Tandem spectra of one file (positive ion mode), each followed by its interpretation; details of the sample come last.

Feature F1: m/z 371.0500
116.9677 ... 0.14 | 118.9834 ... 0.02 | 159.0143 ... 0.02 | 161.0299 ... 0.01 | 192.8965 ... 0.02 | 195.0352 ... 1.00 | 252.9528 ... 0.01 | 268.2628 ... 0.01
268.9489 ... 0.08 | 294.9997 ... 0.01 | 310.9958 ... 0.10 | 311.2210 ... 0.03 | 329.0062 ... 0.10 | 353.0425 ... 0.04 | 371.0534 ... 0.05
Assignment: Candidate ion formulas, none certain: C15H16FN2O4S2+, score 0.36. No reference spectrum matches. Retention 663 s.

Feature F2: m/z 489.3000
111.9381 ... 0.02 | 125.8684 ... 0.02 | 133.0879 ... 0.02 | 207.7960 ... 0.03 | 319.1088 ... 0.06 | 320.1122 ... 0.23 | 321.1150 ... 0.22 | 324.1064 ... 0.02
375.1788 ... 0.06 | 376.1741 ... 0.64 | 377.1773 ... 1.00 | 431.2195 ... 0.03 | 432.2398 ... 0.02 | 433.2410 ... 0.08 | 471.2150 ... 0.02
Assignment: Formula: undetermined. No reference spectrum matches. Retention 715 s.

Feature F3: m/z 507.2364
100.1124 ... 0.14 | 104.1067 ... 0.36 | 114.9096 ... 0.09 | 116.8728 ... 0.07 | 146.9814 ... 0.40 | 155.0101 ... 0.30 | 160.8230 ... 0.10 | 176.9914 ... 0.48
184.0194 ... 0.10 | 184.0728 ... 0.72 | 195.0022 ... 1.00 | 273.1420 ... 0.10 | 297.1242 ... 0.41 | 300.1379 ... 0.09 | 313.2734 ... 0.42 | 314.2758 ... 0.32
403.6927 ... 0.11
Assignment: Small ions: 104.1067 C5H14NO+, 100.1124 C6H14N+. Formula: undetermined. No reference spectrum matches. Retention 743 s.

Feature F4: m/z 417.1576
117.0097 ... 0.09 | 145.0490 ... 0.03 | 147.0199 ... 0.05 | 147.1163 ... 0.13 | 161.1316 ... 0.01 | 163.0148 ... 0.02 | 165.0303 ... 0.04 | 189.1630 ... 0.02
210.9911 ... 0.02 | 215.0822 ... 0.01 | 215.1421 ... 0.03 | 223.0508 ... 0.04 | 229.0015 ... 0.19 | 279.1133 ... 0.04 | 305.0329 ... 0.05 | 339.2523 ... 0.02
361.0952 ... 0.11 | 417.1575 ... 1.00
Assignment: Ion C19H31O6P2+, likely [M+H]+ of C19H30O6P2; structure open. Retention 766 s.
Possible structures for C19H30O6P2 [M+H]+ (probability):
CC(C)(C)c1ccc(OP2OCC3(COP(O)OC3)CO2)c(C(C)(C)C)c1 (0.57)
none of these (0.43)
Peak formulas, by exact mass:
147.0199 C5H8O3P+
147.1163 C11H15+
161.1316 C12H17+
189.1630 C14H21+
210.9911 C5H9O5P2+
215.0822 C10H16O3P+
215.1421 C15H19O+
223.0508 C11H12O3P+
229.0015 C5H11O6P2+
279.1133 C15H20O3P+
305.0329 C11H15O6P2+
361.0952 C15H23O6P2+ (C4H8 lost)
417.1575 precursor

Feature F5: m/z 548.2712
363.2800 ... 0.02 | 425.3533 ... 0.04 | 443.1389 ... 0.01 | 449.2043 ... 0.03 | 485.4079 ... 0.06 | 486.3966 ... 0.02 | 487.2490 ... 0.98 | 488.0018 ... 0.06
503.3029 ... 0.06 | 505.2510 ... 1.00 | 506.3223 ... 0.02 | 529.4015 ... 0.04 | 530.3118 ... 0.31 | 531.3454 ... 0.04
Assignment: Composition C27H44NNaO7P+; not identified further. This scan alone may not settle the call. Some main peaks are unassigned, so the spectrum may be mixed. Retention 782 s.

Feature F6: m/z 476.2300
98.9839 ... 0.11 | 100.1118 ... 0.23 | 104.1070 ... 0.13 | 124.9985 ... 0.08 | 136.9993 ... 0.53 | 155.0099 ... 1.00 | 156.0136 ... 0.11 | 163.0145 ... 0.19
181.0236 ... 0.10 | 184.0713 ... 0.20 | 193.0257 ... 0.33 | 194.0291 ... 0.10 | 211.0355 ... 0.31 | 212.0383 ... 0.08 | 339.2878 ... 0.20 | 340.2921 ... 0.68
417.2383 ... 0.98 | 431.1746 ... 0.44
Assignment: Mass differences fit C2H7N to 431.1746. Small ions: 104.1070 C5H14NO+, 100.1118 C6H14N+. Formula: undetermined. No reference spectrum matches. Retention 791 s.

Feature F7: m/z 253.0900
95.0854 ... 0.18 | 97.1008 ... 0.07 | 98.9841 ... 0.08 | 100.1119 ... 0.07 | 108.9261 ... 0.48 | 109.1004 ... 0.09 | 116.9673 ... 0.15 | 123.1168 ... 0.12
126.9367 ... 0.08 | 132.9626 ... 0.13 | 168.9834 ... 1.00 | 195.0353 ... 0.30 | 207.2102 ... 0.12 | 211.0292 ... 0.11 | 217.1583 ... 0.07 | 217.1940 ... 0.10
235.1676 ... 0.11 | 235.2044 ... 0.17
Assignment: Small ions: 123.1168 C9H15+, 109.1004 C8H13+, 97.1008 C7H13+, 95.0854 C7H11+. Formula: undetermined. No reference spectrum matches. Retention 794 s.

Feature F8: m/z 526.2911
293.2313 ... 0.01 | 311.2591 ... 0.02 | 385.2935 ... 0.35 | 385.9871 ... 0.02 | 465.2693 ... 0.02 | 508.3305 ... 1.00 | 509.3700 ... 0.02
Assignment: Composition C27H45NO7P+; not identified further. This scan alone may not settle the call. Some main peaks are unassigned, so the spectrum may be mixed. Retention 797 s.

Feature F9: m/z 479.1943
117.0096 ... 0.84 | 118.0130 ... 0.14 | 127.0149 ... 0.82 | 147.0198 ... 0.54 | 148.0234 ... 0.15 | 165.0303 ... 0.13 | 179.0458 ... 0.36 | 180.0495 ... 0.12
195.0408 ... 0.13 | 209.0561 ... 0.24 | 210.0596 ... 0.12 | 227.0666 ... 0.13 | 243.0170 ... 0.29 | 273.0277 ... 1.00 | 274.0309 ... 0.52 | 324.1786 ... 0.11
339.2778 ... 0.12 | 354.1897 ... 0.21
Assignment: Ion C21H37O8P2+, likely [M+H]+ of C21H36O8P2; structure open. This scan alone may not settle the call. Retention 817 s.
Possible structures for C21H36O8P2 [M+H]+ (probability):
COP(=O)(OC)OCC1(CO)COP(Oc2ccc(C(C)(C)C)cc2C(C)(C)C)OC1 (in silico) (0.10)
none of these (0.90)
Peak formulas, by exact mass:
127.0149 C2H8O4P+
147.0198 C5H8O3P+
165.0303 C5H10O4P+
179.0458 C6H12O4P+
195.0408 C6H12O5P+
209.0561 C7H14O5P+
243.0170 C6H13O6P2+
273.0277 C7H15O7P2+

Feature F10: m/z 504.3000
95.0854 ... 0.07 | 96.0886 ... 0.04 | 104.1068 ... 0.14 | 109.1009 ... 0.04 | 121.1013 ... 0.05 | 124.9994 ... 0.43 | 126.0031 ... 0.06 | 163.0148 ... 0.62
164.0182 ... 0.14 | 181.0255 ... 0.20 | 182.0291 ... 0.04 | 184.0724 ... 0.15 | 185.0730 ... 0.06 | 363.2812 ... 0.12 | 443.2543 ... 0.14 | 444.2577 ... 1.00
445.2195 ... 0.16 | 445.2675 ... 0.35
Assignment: Ion formula probably C21H46NO12+. This spectrum alone may not be enough to confirm it. Retention 823 s.

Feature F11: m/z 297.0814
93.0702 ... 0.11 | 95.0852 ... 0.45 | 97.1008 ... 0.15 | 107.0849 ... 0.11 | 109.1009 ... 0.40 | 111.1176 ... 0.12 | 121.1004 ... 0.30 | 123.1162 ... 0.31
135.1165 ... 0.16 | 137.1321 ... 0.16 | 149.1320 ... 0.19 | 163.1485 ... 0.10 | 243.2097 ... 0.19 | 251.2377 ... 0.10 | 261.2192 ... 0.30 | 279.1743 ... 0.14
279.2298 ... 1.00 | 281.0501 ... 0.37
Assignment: Small ions: 95.0852 C7H11+, 93.0702 C7H9+. Formula: undetermined. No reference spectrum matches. Retention 825 s.

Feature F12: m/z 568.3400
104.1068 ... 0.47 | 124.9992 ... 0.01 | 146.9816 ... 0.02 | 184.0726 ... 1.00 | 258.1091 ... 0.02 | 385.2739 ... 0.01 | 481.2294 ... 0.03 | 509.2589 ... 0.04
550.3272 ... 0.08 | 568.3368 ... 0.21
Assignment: Probably LPC 22:6, C30H50NO7P, as [M+H]+. Retention 842 s.
Peak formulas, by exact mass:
104.1068 C5H14NO+
184.0726 C5H15NO4P+
550.3272 C30H49NO6P+ (H2O lost)
568.3368 precursor

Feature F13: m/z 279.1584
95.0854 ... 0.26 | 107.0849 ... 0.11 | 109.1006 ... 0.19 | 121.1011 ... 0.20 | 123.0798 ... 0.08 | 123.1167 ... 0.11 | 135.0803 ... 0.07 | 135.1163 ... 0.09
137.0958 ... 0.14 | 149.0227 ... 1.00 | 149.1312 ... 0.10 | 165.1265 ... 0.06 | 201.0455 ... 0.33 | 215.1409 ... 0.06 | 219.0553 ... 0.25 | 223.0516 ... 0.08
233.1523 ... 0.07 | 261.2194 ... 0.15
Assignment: Ion C16H23O4+, likely [M+H]+ of C16H22O4; structure open. Likely class: Benzene and substituted derivatives. Retention 851 s.
Possible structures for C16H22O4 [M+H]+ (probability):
Dibutyl phthalate, CCCCOC(=O)c1ccccc1C(=O)OCCCC (0.30)
Diisobutyl phthalate, CC(C)COC(=O)c1ccccc1C(=O)OCC(C)C (0.07)
none of these (0.63)
Peak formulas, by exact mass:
95.0854 C7H11+
107.0849 C8H11+
109.1006 C8H13+
121.1011 C9H13+
123.0798 C8H11O+
123.1167 C9H15+
135.0803 C9H11O+
135.1163 C10H15+
137.0958 C9H13O+
149.0227 C8H5O3+
149.1312 C11H17+
165.1265 C11H17O+
233.1523 C15H21O2+ (CH2O2 lost)

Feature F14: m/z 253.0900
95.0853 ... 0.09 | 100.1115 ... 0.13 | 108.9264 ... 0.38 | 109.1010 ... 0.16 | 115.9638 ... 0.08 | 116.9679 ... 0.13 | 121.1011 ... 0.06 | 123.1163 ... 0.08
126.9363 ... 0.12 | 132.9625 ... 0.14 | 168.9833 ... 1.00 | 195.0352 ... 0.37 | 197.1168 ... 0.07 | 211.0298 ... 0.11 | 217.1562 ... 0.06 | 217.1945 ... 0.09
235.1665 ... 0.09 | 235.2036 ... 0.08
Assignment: Small ions: 123.1163 C9H15+, 121.1011 C9H13+, 109.1010 C8H13+, 95.0853 C7H11+. Formula: undetermined. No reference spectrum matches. Retention 853 s.

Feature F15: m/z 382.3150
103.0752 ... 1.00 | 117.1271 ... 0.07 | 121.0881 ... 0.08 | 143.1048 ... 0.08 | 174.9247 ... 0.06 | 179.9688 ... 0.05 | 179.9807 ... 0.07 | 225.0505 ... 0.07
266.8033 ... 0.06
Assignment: Small ions: 117.1271 C7H17O+, 103.0752 C5H11O2+. Formula: undetermined. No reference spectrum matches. Retention 856 s.

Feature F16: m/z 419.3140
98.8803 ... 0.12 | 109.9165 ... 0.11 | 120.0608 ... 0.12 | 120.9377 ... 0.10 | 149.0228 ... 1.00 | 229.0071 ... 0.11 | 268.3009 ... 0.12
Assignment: Ion C26H43O4+, likely [M+H]+ of C26H42O4; structure open. Likely class: Benzene and substituted derivatives. Retention 869 s.
Possible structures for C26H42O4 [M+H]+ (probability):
Diisononyl phthalate, CC(C)CCCCCCOC(=O)c1ccccc1C(=O)OCCCCCCC(C)C (0.18)
Octyl decyl phthalate, CCCCCCCCCCOC(=O)c1ccccc1C(=O)OCCCCCCCC (0.05)
Dinonyl phthalate, CCCCCCCCCOC(=O)c1ccccc1C(=O)OCCCCCCCCC (0.03)
none of these (0.74)
Peak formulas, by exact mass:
149.0228 C8H5O3+

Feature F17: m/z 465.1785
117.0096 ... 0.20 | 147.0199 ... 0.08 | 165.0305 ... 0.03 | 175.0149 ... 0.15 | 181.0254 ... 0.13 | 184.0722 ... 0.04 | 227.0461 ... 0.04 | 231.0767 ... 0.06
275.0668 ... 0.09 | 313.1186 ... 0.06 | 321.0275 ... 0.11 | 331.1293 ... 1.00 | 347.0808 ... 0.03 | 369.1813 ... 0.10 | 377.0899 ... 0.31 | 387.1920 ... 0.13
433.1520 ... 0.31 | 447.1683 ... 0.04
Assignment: Mass differences fit CH4O to 433.1520. Candidate ion formulas, none certain: C20H35O8P2+, score 0.53. Top candidate: [M+H]+ of C20H34O8P2. Assuming C20H35O8P2+: assigned ions: 433.1520 C19H31O7P2+, 377.0899 C15H23O7P2+, 369.1813 C19H30O5P+, 321.0275 C11H15O7P2+, 313.1186 C15H22O5P+, 231.0767 C10H16O4P+, 181.0254 C5H10O5P+, 175.0149 C6H8O4P+, 147.0199 C5H8O3P+. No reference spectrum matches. Retention 895 s.

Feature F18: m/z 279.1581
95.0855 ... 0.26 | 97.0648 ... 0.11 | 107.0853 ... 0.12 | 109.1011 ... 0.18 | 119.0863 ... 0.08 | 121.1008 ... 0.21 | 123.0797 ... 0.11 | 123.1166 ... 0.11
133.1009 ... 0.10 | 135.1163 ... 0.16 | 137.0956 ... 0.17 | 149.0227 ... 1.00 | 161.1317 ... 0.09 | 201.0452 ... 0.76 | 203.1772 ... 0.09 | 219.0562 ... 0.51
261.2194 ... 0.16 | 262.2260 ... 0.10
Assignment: Ion C16H23O4+, likely [M+H]+ of C16H22O4; structure open. Likely class: Benzene and substituted derivatives. Retention 912 s.
Possible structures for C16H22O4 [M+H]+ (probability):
Dibutyl phthalate, CCCCOC(=O)c1ccccc1C(=O)OCCCC (0.30)
Diisobutyl phthalate, CC(C)COC(=O)c1ccccc1C(=O)OCC(C)C (0.07)
none of these (0.63)
Peak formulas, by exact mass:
95.0855 C7H11+
97.0648 C6H9O+
107.0853 C8H11+
109.1011 C8H13+
121.1008 C9H13+
123.0797 C8H11O+
123.1166 C9H15+
133.1009 C10H13+
135.1163 C10H15+
137.0956 C9H13O+
149.0227 C8H5O3+
161.1317 C12H17+

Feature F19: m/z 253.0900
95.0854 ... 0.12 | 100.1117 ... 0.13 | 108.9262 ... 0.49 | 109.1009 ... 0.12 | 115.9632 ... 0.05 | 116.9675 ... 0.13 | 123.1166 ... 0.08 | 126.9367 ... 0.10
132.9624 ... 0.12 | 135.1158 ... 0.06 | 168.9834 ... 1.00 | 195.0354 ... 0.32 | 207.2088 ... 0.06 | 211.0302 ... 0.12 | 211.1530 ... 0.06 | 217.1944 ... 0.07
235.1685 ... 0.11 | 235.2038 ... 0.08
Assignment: Small ions: 135.1158 C10H15+, 123.1166 C9H15+, 109.1009 C8H13+, 95.0854 C7H11+. Formula: undetermined. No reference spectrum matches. Retention 917 s.

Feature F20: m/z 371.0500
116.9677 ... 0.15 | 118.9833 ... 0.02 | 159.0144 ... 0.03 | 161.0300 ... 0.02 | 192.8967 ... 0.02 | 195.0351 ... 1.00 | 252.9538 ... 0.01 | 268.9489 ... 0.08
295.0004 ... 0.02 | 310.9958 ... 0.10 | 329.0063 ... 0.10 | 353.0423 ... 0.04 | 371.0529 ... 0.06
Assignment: Candidate ion formulas, none certain: C15H16FN2O4S2+, score 0.36. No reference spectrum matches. Retention 935 s.

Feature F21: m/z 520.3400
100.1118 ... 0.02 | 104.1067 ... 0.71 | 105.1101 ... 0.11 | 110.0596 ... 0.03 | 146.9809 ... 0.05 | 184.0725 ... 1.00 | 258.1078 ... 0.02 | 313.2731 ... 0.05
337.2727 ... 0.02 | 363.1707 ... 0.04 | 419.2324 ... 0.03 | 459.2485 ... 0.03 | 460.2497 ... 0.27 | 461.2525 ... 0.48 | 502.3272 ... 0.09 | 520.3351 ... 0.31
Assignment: Probably LPC 18:2, C26H50NO7P, as [M+H]+. Retention 946 s.
Peak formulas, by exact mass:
104.1067 C5H14NO+
184.0725 C5H15NO4P+
313.2731 C19H37O3+
502.3272 C26H49NO6P+ (H2O lost)
520.3351 precursor

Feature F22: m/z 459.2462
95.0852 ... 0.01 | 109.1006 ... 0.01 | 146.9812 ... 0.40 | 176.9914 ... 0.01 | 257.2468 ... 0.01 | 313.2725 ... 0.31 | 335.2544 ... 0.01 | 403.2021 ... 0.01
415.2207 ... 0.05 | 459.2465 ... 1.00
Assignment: Tentatively C=COP(=O)(O)OCC(O)COC(=O)CCCCCCCCCCCCCCC or a related isomer (C21H41O7P, [M+Na]+). Retention 961 s.
Possible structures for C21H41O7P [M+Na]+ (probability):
C=COP(=O)(O)OCC(O)COC(=O)CCCCCCCCCCCCCCC (0.25)
CCCCCCCCCCCCCCCC(=O)OCC(O)COP1(=O)OCCO1 (in silico) (0.10)
none of these (0.65)
Peak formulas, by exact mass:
146.9812 C2H5NaO4P+
313.2725 C19H37O3+
415.2207 C19H37NaO6P+ (C2H4O lost)
459.2465 precursor

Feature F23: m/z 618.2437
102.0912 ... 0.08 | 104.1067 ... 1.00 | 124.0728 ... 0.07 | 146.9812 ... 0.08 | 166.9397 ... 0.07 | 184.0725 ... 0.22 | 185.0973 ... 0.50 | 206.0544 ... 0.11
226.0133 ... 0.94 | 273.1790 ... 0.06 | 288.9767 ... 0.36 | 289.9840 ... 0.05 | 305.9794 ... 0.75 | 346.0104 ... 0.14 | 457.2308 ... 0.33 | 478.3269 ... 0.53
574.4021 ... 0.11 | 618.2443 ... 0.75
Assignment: Small ions: 104.1067 C5H14NO+, 102.0912 C5H12NO+. Formula: undetermined. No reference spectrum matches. Retention 962 s.

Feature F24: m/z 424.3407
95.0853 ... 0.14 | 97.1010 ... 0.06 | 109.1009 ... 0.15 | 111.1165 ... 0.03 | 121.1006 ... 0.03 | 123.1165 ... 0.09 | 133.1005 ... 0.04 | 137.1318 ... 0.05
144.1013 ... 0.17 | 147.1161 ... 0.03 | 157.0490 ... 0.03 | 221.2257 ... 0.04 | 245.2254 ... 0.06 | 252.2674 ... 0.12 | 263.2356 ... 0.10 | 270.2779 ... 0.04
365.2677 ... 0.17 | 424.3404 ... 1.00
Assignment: Ion formula probably C25H46NO4+. Retention 963 s.
Peak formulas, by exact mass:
95.0853 C7H11+
97.1010 C7H13+
109.1009 C8H13+
111.1165 C8H15+
121.1006 C9H13+
123.1165 C9H15+
133.1005 C10H13+
137.1318 C10H17+
144.1013 C7H14NO2+
147.1161 C11H15+
157.0490 C7H9O4+
221.2257 C16H29+
245.2254 C18H29+
252.2674 C17H34N+
263.2356 C18H31O+
270.2779 C17H36NO+
365.2677 C22H37O4+ (C3H9N lost)
424.3404 precursor

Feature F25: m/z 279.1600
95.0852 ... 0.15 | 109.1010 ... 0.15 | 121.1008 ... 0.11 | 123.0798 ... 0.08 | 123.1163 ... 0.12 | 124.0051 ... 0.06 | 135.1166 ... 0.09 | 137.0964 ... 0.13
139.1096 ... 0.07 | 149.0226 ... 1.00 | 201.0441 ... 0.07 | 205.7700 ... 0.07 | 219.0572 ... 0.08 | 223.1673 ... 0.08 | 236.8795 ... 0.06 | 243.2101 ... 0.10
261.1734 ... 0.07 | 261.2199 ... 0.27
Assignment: Small ions: 137.0964 C9H13O+, 135.1166 C10H15+, 123.1163 C9H15+, 121.1008 C9H13+, 109.1010 C8H13+, 95.0852 C7H11+. Candidate ion formulas, none certain: C13H27O4S+, score 0.17. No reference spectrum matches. Retention 990 s.

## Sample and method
Organism: Mus musculus
Mass spectrometer: LTQ Orbitrap Velos
Preparation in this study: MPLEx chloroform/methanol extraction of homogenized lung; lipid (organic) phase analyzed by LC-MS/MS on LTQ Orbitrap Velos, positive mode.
Sample: method: lipidomics LC-MS/MS positive mode, LTQ Orbitrap Velos; material: lung; time: 2 days
Study: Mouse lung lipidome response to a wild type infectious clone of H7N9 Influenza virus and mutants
Tags: omics, lipidomics, H7N9
Accession: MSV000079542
